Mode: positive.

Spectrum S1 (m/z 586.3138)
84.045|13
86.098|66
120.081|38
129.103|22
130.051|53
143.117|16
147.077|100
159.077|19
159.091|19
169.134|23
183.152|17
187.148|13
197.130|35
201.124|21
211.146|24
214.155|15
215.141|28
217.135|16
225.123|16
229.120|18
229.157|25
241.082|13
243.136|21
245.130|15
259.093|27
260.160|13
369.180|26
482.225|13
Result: Small ions: 130.051 C5H8NO3+, 86.098 C5H12N+, 84.045 C4H6NO+. Retention 256 s.

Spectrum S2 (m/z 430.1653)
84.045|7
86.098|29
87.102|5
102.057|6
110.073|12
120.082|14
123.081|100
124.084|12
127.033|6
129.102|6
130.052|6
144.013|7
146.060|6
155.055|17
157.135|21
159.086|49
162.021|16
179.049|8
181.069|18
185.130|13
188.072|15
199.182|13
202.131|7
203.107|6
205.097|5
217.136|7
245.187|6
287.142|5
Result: Small ions: 86.098 C5H12N+, 84.045 C4H6NO+. Formula candidates: C18H28N3O7S+ (92% of fragment height). Retention 257 s.

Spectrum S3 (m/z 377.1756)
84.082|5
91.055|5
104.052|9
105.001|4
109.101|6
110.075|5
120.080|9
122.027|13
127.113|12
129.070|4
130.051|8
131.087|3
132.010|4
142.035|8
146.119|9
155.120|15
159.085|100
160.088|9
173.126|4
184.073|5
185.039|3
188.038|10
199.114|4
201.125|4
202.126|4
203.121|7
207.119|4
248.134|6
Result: Small ions: 155.120 C8H15N2O+, 130.051 C5H8NO3+, 91.055 C7H7+, 84.082 C5H10N+. Formula candidates: C16H29N2O6S+ (92% of fragment height). Retention 259 s.

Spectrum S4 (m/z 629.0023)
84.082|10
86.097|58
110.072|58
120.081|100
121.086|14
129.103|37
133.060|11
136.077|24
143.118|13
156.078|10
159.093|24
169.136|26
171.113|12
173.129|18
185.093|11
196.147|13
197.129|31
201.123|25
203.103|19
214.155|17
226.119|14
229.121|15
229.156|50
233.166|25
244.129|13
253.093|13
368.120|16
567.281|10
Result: Small ions: 169.136 C9H17N2O+, 86.097 C5H12N+, 84.082 C5H10N+. Retention 260 s.

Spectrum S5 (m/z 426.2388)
86.098|23 <C5H12N+>
91.056|8 <C7H7+>
107.050|7 <C7H7O+>
110.071|28 <C5H8N3+>
117.070|6 <C9H9+>
119.085|5 <C9H11+>
120.081|100
121.086|11
129.103|17
130.053|6
130.088|6 <C6H12NO2+>
141.107|8
155.086|8 <C12H11+>
158.096|7 <C11H12N+>
160.077|6 <C10H10NO+>
166.085|9
167.081|6
183.150|6 <C10H19N2O+>
184.077|6 <C12H10NO+>
185.091|6
217.136|6 <C13H17N2O+>
233.165|16 <C14H21N2O+ (C10H11NO3 lost)>
245.127|6
257.094|8 <C14H13N2O3+ (C10H19NO lost)>
261.165|7 <C20H21+ (C4H11N3O4 lost)>
325.146|6 <C20H21O4+ (C4H11N3 lost)>
327.140|12
424.184|12
Result: [M+H]+ of C24H31N3O4; a weak lead is Leu-Phe-Phe, CC(C)CC(N)C(=O)NC(Cc1ccccc1)C(=O)NC(Cc1ccccc1)C(=O)O or something close to it. Confidence 0.51. Retention 263 s.
Ranked candidates for C24H31N3O4 [M+H]+: Leu-Phe-Phe, CC(C)CC(N)C(=O)NC(Cc1ccccc1)C(=O)NC(Cc1ccccc1)C(=O)O: 29%; Phe-Leu-Phe, CC(C)CC(NC(=O)C(N)Cc1ccccc1)C(=O)NC(Cc1ccccc1)C(=O)O: 18%; Phe-Phe-Leu, CC(C)CC(NC(=O)C(Cc1ccccc1)NC(=O)C(N)Cc1ccccc1)C(=O)O: 6%; Ile-Phe-Phe, CCC(C)C(N)C(=O)NC(Cc1ccccc1)C(=O)NC(Cc1ccccc1)C(=O)O: 4%; Phe-Ile-Phe, CCC(C)C(NC(=O)C(N)Cc1ccccc1)C(=O)NC(Cc1ccccc1)C(=O)O: 4%; other: 39%

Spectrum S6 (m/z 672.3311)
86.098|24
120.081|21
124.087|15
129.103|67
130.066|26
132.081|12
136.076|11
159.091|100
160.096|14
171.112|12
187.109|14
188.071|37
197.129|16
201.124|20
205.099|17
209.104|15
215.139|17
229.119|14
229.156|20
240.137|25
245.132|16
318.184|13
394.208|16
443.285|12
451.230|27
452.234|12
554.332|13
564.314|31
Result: Small ions: 130.066 C9H8N+, 86.098 C5H12N+. Retention 264 s.

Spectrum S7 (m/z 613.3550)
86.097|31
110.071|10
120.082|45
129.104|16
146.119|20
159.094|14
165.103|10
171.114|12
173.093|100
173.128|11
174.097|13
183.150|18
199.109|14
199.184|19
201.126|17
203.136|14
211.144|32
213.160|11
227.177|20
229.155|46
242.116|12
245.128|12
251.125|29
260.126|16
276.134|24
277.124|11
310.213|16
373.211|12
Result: Small ions: 86.097 C5H12N+. Retention 264 s.

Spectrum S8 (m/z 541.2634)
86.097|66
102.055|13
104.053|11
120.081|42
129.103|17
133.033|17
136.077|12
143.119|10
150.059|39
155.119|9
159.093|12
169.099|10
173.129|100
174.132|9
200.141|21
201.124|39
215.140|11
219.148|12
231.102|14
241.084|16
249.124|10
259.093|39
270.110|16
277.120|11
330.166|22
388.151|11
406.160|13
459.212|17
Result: Small ions: 102.055 C4H8NO2+, 86.097 C5H12N+. Retention 266 s.

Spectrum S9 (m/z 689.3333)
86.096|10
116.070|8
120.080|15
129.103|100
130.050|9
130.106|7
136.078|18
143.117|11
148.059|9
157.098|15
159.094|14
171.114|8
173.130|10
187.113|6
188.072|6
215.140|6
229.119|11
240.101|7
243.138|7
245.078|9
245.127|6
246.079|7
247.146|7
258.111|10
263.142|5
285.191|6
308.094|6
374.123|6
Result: Small ions: 130.050 C5H8NO3+, 86.096 C5H12N+. Retention 266 s.

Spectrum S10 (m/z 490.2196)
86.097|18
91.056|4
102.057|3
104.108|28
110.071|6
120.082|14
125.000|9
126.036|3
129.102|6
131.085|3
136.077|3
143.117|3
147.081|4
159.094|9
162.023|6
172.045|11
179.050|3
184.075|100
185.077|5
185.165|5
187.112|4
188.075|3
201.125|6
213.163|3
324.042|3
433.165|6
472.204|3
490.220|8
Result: Small ions: 104.108 C5H14NO+, 86.097 C5H12N+. Retention 269 s.

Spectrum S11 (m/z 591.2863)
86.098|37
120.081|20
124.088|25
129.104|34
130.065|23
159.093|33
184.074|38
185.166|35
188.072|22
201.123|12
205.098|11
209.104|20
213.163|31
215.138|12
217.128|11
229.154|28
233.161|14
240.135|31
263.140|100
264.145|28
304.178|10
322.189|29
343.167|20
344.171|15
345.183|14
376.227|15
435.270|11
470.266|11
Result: Small ions: 86.098 C5H12N+. Retention 271 s.

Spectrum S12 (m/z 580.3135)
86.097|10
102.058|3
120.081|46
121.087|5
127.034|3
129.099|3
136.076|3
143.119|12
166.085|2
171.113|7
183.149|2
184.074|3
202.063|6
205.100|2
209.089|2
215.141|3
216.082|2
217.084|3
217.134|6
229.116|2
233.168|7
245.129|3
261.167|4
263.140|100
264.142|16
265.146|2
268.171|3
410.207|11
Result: Small ions: 143.119 C7H15N2O+, 86.097 C5H12N+. Retention 275 s.

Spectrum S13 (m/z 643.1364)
86.096|14 <C5H12N+>
104.054|6 <C4H10NS+>
104.110|8
110.070|10 <C3H9N3Na+>
120.082|8
129.102|12
136.076|6 <C8H10NO+>
145.061|7 <C5H9N2O3+>
145.101|5
161.095|8 <C9H14NaO+>
172.115|7 <C9H18NS+>
184.072|9
197.131|6
199.108|5
201.124|9 <C9H17N2O3+>
203.107|8
217.139|13
233.060|7
247.112|23
258.110|6
263.103|6
319.229|6
333.064|100
334.064|20
335.066|6
457.260|6
581.252|20
582.254|11
Result: [2M+Na]+ of C12H14N4O4S, probably Sulfadimethoxine, COc1cc(NS(=O)(=O)c2ccc(N)cc2)nc(OC)n1. Another ion of the same compound would help confirm this. Confidence 0.74. Retention 286 s.

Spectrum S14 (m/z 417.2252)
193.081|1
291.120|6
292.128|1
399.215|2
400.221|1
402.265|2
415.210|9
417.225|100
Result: Ion formula probably C22H34NaO6+. Retention 307 s.

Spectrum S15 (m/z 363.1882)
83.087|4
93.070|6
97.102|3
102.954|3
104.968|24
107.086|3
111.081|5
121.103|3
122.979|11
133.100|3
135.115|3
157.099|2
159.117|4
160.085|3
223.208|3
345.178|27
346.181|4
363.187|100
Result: Mass differences fit H2O to 345.178. Small ions: 121.103 C9H13+, 107.086 C8H11+, 97.102 C7H13+, 93.070 C7H9+, 83.087 C6H11+. Retention 307 s.

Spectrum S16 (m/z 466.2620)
79.055|14 <C6H7+>
91.054|14 <C7H7+>
93.072|17
105.071|57 <C8H9+>
107.086|21 <C8H11+>
109.102|23 <C8H13+>
117.072|39 <C9H9+>
119.088|23
122.030|14
129.070|22 <C10H9+>
131.017|13 <C5H7O2S+>
131.085|54 <C10H11+>
132.012|51 <C4H6NO2S+>
133.102|29 <C10H13+>
143.085|21
145.102|32 <C11H13+>
147.083|24
147.117|34 <C11H15+>
157.101|14 <C12H13+>
159.117|18 <C12H15+>
171.118|25 <C13H15+>
175.113|19 <C12H15O+>
183.117|22 <C14H15+>
189.130|29 <C13H17O+>
191.106|14 <C12H15O2+>
199.148|13 <C15H19+>
312.128|100 <C15H22NO4S+ (C10H18O lost)>
313.129|24
Result: Likely formula C25H39NO5S ([M+H]+, ion C25H40NO5S+). Confidence 0.74. Retention 318 s.

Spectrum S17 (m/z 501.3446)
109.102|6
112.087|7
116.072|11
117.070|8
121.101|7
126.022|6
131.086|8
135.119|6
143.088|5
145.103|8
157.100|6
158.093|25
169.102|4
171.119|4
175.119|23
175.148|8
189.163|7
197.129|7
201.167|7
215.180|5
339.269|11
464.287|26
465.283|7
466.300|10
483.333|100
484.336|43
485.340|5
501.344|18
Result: Mass differences fit H2O to 483.333. Small ions: 116.072 C5H10NO2+, 109.102 C8H13+. Retention 318 s.

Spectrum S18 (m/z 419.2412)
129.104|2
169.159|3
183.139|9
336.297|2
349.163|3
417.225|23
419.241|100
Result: Formula candidates: C19H35N2O8+ (89% of fragment height). Retention 320 s.

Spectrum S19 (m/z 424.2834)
86.097|18 <C5H12N+>
98.986|4
104.108|87 <C5H14NO+>
105.111|9
117.074|4
125.000|56 <C2H6O4P+>
143.088|4
166.061|4
184.074|100 <C5H15NO4P+>
185.081|4
421.265|9
422.258|6
424.284|27 <precursor>
Result: Tentatively the lipid LPC O-12:1 (C20H42NO6P, [M+H]+). Confidence 0.53. Retention 321 s.

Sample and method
Organism: Kyphosus
Mass spectrometer: maXis
Method: polar C18, ESI positive, DDA, maXis HD
Gut section: pyloric caeca
Material: gut digesta
Extract: 50% MeOH/H2O
Data set: Fishgut Samples from Kona June 2019
Tags: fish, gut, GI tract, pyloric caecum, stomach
